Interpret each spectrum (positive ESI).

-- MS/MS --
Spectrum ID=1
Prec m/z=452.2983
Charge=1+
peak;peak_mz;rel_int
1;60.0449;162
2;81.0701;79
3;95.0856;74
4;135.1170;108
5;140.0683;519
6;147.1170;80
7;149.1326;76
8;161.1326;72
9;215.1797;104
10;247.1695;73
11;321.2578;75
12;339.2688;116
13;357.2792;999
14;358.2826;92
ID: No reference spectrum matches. No formula scored well. Small ions: 161.1326 C12H17+, 149.1326 C11H17+, 147.1170 C11H15+, 135.1170 C10H15+, 95.0856 C7H11+, 81.0701 C6H9+, 60.0449 C2H6NO+. RT = 5.7 min

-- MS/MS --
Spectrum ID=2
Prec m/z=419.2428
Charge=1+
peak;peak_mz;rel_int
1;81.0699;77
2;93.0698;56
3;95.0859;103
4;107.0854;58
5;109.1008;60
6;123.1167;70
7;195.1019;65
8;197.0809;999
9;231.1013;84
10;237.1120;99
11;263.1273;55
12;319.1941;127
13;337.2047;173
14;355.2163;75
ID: C24H35O6+; most likely C24H34O6 as [M+H]+. No structure assigned. Likely class: Prenol lipids. RT = 6.6 min.
Ranked candidates for C24H34O6 [M+H]+: COC1=C(OC)C(=O)C(CC=C(C)CCC=C(C)CCCC(C)C(=O)O)=C(C)C1=O (in silico) 11%; not listed 89%
Peak assignments: 263.1273 = C15H19O4+ (loss of C9H16O2); 237.1120 = C13H17O4+ (loss of C11H18O2); 231.1013 = C14H15O3+ (loss of C10H20O3); 197.0809 = C10H13O4+; 195.1019 = C11H15O3+; 123.1167 = C9H15+; 109.1008 = C8H13+; 107.0854 = C8H11+; 95.0859 = C7H11+; 93.0698 = C7H9+; 81.0699 = C6H9+

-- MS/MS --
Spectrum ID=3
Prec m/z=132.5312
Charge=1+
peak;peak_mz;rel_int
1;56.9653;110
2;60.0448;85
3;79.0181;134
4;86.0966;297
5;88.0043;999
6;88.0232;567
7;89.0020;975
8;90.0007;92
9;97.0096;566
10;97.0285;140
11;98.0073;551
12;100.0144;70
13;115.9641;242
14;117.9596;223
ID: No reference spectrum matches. No formula scored well. RT = 6.0 min

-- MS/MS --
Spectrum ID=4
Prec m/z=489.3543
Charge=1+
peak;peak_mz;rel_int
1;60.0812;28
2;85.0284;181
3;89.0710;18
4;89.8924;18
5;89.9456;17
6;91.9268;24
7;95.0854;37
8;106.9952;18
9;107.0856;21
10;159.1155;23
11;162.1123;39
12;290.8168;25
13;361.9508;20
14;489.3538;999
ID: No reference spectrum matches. Formula candidates: C25H49N2O7+ (score 0.12, explains 56%). Small ions: 162.1123 C7H16NO3+, 107.0856 C8H11+, 95.0854 C7H11+, 89.0710 C3H9N2O+, 85.0284 C4H5O2+, 60.0812 C3H10N+. Commonly read as 85.0284 (the acylcarnitine marker), though other structures fit. RT = 5.4 min

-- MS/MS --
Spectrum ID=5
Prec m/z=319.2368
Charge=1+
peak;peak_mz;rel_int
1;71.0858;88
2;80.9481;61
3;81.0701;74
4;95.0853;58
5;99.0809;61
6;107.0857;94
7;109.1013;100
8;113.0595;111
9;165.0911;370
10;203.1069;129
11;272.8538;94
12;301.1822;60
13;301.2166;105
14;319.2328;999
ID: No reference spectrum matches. Formula candidates: C19H31N2O2+ (score 0.28, explains 63%). Small ions: 113.0595 C6H9O2+, 109.1013 C8H13+, 107.0857 C8H11+, 99.0809 C6H11O+, 95.0853 C7H11+, 81.0701 C6H9+, 71.0858 C5H11+. RT = 5.8 min

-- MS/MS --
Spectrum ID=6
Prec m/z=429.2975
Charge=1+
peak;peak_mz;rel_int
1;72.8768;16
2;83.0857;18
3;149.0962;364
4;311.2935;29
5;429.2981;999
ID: [M+Na]+ of C25H42O4; probably Methyl Deoxycholate, COC(=O)CCC(C)C1CCC2C3CCC4CC(O)CCC4(C)C3CC(O)C12C or a near isomer. Likely class: Steroids and steroid derivatives. This ion alone may not settle the call. RT = 6.7 min.
Peak assignments: 429.2981 = C25H42NaO4+ (precursor); 311.2935 = C20H39O2+ (loss of C5H3NaO2); 149.0962 = C10H13O+; 83.0857 = C6H11+

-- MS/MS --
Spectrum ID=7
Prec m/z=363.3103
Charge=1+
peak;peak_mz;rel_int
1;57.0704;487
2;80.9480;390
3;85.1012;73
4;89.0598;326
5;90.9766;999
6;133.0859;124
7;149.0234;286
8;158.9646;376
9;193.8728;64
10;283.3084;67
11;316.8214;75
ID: Composition C20H43O5+; not identified further. Some main peaks are unassigned, so the spectrum may be mixed. RT = 7.1 min

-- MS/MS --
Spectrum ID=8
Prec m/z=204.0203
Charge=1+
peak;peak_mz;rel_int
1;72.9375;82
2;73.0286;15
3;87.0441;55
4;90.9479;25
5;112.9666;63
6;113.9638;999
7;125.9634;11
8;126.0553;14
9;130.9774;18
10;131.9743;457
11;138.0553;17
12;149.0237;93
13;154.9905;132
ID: Likely inorganic or metal-containing ion. RT = 7.4 min

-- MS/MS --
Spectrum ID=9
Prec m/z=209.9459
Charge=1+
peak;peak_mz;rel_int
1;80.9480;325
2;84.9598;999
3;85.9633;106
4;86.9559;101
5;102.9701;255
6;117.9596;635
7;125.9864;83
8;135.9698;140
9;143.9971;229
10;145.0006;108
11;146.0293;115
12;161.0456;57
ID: Likely inorganic or metal-containing ion. RT = 7.4 min

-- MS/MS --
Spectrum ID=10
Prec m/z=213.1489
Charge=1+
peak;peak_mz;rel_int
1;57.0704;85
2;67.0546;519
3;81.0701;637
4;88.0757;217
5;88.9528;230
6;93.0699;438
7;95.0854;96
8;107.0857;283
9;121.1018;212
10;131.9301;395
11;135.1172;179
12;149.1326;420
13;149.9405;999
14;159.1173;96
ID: Composition C12H21O3+; not identified further. RT = 5.6 min.
Peak assignments: 159.1173 = C12H15+ (loss of 3 H2O); 149.1326 = C11H17+ (loss of CH2O2 + H2O); 135.1172 = C10H15+ (loss of C2H6O3); 121.1018 = C9H13+ (loss of C3H8O3); 107.0857 = C8H11+ (loss of C4H10O3); 95.0854 = C7H11+ (loss of C5H10O3); 93.0699 = C7H9+ (loss of C5H12O3); 81.0701 = C6H9+ (loss of C6H12O3); 67.0546 = C5H7+ (loss of C7H14O3); 57.0704 = C4H9+ (loss of C8H12O3)

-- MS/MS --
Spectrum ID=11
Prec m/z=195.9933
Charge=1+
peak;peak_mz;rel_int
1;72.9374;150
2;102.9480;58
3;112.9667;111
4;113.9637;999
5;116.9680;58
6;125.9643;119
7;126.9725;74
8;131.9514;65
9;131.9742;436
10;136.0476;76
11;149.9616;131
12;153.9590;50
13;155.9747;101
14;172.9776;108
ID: Likely inorganic or metal-containing ion. RT = 7.7 min

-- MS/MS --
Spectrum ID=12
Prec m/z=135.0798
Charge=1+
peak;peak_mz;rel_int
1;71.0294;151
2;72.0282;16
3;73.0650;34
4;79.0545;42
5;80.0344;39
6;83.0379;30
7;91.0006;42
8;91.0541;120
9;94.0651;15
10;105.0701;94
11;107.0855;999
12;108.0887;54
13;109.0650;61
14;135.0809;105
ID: C9H11O+; most likely C9H10O as [M+H]+. No structure assigned. RT = 5.5 min.
Ranked candidates for C9H10O [M+H]+: 3,4-Dimethylbenzaldehyde, Cc1ccc(C=O)cc1C 15%; 2,4-Dimethylbenzaldehyde, Cc1ccc(C=O)c(C)c1 7%; 3,5-Dimethylbenzaldehyde, Cc1cc(C)cc(C=O)c1 4%; not listed 74%
Peak assignments: 135.0809 = C9H11O+ (precursor); 109.0650 = C7H9O+ (loss of C2H2); 107.0855 = C8H11+ (loss of CO); 105.0701 = C8H9+ (loss of CH2O); 91.0541 = C7H7+ (loss of C2H4O); 79.0545 = C6H7+ (loss of C3H4O)

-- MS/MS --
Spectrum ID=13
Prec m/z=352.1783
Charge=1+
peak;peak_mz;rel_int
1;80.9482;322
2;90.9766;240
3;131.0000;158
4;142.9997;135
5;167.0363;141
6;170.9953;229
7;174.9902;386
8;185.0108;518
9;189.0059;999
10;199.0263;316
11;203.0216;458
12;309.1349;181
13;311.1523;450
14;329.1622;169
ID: Likely metal adduct ion. RT = 7.6 min

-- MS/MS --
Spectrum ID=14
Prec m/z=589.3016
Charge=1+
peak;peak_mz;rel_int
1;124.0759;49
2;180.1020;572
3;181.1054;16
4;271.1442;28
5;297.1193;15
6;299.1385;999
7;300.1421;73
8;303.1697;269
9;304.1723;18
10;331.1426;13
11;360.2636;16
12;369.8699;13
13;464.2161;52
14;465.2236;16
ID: Tentatively C=CC1=C(C)C(Cc2[nH]c(Cc3[nH]c(C=C4NC(=O)C(C)=C4CC)c(C)c3CCC(=O)O)c(CCC(=O)O)c2C)NC1=O or a related isomer (C33H40N4O6, [M+H]+). RT = 6.5 min.
Peak assignments: 303.1697 = C17H23N2O3+; 299.1385 = C17H19N2O3+; 180.1020 = C10H14NO2+; 124.0759 = C7H10NO+

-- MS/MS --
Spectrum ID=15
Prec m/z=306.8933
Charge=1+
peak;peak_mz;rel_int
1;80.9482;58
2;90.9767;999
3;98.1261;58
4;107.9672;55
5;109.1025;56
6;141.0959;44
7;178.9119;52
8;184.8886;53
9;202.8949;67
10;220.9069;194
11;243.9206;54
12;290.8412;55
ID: Likely inorganic or metal-containing ion. RT = 7.9 min

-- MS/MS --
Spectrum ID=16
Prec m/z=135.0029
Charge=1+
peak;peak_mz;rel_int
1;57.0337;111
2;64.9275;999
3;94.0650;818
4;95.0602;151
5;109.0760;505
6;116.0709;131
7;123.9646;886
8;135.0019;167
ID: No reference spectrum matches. No formula scored well. RT = 9.5 min

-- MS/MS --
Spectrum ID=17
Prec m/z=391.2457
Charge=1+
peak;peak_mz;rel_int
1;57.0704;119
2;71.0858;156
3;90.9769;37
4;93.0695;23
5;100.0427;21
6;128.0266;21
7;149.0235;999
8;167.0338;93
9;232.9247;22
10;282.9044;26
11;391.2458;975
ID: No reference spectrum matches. Formula candidates: C21H36NaO5+ (score 0.13, explains 73%). Small ions: 71.0858 C5H11+, 57.0704 C4H9+. RT = 6.1 min

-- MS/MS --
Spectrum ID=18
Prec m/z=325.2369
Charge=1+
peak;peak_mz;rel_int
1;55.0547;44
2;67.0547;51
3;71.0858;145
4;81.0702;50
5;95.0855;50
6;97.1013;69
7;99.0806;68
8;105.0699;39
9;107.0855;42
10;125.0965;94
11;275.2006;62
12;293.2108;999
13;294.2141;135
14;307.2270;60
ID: Tentatively the lipid FA 18:3;O2 methyl ester (C19H32O4, [M+H]+). RT = 6.7 min.
Peak assignments: 307.2270 = C19H31O3+ (loss of H2O); 293.2108 = C18H29O3+ (loss of CH4O); 275.2006 = C18H27O2+ (loss of CH6O2); 125.0965 = C8H13O+; 107.0855 = C8H11+; 99.0806 = C6H11O+; 97.1013 = C7H13+; 95.0855 = C7H11+; 81.0702 = C6H9+; 71.0858 = C5H11+; 67.0547 = C5H7+; 55.0547 = C4H7+

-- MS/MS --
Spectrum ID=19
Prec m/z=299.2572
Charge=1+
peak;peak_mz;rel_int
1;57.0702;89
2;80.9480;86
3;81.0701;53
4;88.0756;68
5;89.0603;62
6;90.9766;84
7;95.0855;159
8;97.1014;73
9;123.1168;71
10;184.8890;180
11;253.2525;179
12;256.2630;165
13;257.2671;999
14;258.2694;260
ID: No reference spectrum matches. No formula scored well. Precursor loses CH2O2 to 253.2525. Small ions: 123.1168 C9H15+, 97.1014 C7H13+, 95.0855 C7H11+, 89.0603 C4H9O2+, 88.0756 C4H10NO+, 81.0701 C6H9+, 57.0702 C4H9+. RT = 7.5 min

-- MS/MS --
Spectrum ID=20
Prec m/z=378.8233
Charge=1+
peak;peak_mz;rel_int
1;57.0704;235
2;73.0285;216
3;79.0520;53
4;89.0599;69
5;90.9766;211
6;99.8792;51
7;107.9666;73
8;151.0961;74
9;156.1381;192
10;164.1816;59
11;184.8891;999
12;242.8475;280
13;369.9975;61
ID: Likely inorganic or metal-containing ion. RT = 8.5 min

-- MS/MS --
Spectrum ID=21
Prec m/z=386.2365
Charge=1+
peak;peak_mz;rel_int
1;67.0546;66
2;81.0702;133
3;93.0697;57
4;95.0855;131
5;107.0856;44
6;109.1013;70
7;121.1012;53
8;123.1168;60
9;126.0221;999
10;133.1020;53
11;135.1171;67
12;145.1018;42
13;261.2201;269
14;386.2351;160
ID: Tentatively the lipid FA 18:3 amide of taurine (C20H35NO4S, [M+H]+). RT = 5.8 min.
Peak assignments: 386.2351 = C20H36NO4S+ (precursor); 145.1018 = C11H13+; 135.1171 = C10H15+; 133.1020 = C10H13+; 126.0221 = C2H8NO3S+; 123.1168 = C9H15+; 121.1012 = C9H13+; 109.1013 = C8H13+; 107.0856 = C8H11+; 95.0855 = C7H11+; 93.0697 = C7H9+; 81.0702 = C6H9+; 67.0546 = C5H7+

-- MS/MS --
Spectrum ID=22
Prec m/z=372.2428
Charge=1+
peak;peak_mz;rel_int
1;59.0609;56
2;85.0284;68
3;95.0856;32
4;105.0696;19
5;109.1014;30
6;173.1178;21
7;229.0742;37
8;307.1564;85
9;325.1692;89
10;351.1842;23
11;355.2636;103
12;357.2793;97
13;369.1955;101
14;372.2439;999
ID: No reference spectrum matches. No formula scored well. Small ions: 109.1014 C8H13+, 105.0696 C8H9+, 95.0856 C7H11+, 85.0284 C4H5O2+, 59.0609 C2H7N2+. RT = 5.7 min

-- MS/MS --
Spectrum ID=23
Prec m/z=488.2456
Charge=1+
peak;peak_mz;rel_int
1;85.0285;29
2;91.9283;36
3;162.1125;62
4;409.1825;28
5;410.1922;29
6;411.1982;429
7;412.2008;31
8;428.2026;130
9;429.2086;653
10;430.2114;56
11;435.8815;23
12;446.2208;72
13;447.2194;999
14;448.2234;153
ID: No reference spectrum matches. Formula candidates: C27H38NO5S+ (score 0.16, explains 66%). Small ions: 162.1125 C7H16NO3+. RT = 5.2 min

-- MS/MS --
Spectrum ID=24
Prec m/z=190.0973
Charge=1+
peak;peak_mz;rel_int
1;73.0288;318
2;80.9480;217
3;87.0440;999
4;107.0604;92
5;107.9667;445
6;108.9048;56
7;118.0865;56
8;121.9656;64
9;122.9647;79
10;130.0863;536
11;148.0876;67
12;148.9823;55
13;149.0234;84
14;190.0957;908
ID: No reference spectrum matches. No formula scored well. Small ions: 107.0604 C6H7N2+. RT = 9.1 min

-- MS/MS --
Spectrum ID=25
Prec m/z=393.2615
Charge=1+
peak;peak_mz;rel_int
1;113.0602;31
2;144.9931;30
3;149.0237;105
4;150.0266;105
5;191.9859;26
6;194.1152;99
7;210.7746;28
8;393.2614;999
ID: Tentative composition C21H38NaO5+. This ion alone may not settle the call. RT = 5.9 min

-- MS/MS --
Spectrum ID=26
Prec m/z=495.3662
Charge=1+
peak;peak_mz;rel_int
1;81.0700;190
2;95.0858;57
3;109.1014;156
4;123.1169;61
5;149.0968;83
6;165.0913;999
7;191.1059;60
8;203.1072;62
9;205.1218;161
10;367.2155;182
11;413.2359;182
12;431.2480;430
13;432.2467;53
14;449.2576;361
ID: Tentative composition C29H51O6+. This scan alone may not settle the call. RT = 5.7 min.
Peak assignments: 205.1218 = C13H17O2+; 203.1072 = C13H15O2+; 191.1059 = C12H15O2+; 165.0913 = C10H13O2+; 149.0968 = C10H13O+; 123.1169 = C9H15+; 109.1014 = C8H13+; 95.0858 = C7H11+; 81.0700 = C6H9+

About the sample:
Organism: Mus musculus
MS platform: Q Exactive
Preparation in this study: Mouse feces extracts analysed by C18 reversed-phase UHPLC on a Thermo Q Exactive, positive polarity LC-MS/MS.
Medium: high-fat diet
Genotype: Fpr1 knockout
Material: feces
Data set: SEED - Fpr1
Keywords: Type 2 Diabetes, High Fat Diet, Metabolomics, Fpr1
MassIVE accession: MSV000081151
